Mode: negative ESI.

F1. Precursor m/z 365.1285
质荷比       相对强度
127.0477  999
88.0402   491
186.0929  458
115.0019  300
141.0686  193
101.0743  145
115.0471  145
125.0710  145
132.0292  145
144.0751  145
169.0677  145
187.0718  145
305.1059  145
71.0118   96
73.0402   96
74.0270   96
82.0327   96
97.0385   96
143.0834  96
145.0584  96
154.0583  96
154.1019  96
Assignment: Losses from the precursor: C2H4O2 to 305.1059. Small ions: 88.0402 C3H6NO2-, 73.0402 C2H5N2O-. Eluted at 6.8 min.

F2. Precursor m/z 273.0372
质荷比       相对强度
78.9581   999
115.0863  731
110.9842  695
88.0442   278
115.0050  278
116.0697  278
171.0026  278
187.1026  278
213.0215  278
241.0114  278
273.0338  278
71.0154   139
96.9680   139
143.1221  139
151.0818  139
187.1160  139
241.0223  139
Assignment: Likely formula C7H15O9P ([M-H]-, ion C7H14O9P-). Eluted at 6.9 min.

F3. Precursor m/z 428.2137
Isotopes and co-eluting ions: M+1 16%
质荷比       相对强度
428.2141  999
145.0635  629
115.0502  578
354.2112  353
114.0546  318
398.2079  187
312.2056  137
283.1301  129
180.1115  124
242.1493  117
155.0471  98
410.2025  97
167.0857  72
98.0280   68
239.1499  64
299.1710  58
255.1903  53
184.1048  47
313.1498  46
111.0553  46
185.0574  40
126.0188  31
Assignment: Likely formula C18H31N5O7 ([M-H]-, ion C18H30N5O7-). A better scan would help confirm this. Estimated probability 0.87. Eluted at 6.9 min.
Assigned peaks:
428.2141 = precursor
410.2025 = C18H28N5O6- (loss of H2O)
313.1498 = C13H21N4O5-
299.1710 = C13H23N4O4-
283.1301 = C13H19N2O5-
242.1493 = C11H20N3O3-
185.0574 = C7H9N2O4-
167.0857 = C13H11-
155.0471 = C6H7N2O3-
126.0188 = C5H4NO3-
115.0502 = C4H7N2O2-
111.0553 = C5H7N2O-

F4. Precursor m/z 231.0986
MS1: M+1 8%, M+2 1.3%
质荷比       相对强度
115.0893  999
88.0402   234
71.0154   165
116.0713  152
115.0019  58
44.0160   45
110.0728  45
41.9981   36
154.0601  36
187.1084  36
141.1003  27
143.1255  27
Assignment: Composition C9H15N2O5-; not identified further. A better scan would help confirm this. Some main peaks are unassigned, so the spectrum may be mixed. Eluted at 6.9 min.

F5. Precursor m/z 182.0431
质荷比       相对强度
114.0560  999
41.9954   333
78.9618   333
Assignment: Likely formula C6H11NO4 ([M+Na-2H]-, ion C6H9NNaO4-). This ion alone may not settle the call. Estimated probability 0.91. Eluted at 6.8 min.
Assigned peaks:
114.0560 = C5H8NO2- (loss of CHNaO2)

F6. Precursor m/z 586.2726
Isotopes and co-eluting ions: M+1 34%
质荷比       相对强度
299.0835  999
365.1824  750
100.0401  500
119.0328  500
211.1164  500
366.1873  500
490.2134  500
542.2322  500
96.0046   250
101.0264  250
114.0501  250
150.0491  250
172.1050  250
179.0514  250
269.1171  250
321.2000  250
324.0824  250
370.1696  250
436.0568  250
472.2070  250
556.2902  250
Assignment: Candidate ion formulas, none certain: C32H39F3N3O2S- (92% of fragment height). Small ions: 100.0401 C4H6NO2-. Eluted at 6.9 min.

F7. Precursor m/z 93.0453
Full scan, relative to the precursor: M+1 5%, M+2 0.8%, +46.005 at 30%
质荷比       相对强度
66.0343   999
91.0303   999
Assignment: Best ion formula, uncertain: C5H5N2-. May be an in-source fragment. Estimated probability 0.61. Eluted at 6.8 min.
Assigned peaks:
66.0343 = C4H4N- (loss of HCN)

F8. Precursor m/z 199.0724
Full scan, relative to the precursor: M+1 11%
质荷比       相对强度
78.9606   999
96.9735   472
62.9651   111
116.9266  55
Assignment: Best ion formula, uncertain: C8H11N2O4-. May be an in-source fragment. Some main peaks are unassigned, so the spectrum may be mixed. Eluted at 6.9 min.

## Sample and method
Organism: Homo sapiens
Mass spectrometer: ABI Sciex 6600 TripleTOF
Preparation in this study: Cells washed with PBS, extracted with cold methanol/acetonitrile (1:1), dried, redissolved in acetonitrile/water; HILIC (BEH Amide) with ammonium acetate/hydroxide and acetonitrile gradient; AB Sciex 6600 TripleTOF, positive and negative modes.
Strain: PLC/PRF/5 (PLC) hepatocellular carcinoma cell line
Material: Cultured cells
Genotype: wild type
This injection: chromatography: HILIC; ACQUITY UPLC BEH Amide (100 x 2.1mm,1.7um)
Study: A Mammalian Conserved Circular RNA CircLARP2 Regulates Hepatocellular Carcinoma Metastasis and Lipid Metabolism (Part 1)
